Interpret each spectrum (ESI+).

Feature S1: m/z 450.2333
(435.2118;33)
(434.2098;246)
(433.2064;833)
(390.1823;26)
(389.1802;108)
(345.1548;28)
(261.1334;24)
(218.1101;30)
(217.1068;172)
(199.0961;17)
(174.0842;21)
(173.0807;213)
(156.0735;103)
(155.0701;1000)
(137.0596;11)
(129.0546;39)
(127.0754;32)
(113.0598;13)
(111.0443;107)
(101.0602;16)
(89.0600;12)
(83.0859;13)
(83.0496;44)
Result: Neutral losses: NH3 to 433.2064. Low-mass fragments fit 111.0443 C6H7O2+. It comes off at 625 s.

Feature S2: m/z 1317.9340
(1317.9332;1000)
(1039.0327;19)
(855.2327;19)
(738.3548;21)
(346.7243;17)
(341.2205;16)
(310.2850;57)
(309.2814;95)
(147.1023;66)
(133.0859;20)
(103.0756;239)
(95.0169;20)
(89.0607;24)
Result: Low-mass fragments fit 147.1023 C7H15O3+, 103.0756 C5H11O2+. It comes off at 626 s.

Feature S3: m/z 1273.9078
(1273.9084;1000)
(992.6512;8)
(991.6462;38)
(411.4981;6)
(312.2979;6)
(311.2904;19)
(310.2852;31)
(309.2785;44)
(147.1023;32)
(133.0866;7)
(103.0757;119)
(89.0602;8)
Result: Low-mass fragments fit 147.1023 C7H15O3+, 133.0866 C6H13O3+, 103.0757 C5H11O2+, 89.0602 C4H9O2+. It comes off at 627 s.

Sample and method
Organism: Homo sapiens
Acquired on: Q Exactive
Preparation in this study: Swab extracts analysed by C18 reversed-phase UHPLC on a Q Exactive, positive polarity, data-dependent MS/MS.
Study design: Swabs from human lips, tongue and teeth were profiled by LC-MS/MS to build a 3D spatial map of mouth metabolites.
Material: mouth swab
Method: C18 RP-UHPLC, Q Exactive, positive mode
Data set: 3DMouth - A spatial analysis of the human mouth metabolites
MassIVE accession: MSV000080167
